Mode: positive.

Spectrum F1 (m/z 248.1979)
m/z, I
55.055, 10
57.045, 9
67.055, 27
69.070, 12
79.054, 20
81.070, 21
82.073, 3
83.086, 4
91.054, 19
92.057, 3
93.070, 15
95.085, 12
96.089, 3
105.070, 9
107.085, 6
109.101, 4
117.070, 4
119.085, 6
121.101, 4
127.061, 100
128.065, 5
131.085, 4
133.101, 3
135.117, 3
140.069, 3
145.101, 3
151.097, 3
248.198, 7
Fragments with one fitting formula: 95.085 C7H11+, 81.070 C6H9+, 69.070 C5H9+, 67.055 C5H7+, 57.045 C2H5N2+. No confident formula. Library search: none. tR 325 s.

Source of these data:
Source given for the study: environmental samples
MS platform: Q Exactive
Preparation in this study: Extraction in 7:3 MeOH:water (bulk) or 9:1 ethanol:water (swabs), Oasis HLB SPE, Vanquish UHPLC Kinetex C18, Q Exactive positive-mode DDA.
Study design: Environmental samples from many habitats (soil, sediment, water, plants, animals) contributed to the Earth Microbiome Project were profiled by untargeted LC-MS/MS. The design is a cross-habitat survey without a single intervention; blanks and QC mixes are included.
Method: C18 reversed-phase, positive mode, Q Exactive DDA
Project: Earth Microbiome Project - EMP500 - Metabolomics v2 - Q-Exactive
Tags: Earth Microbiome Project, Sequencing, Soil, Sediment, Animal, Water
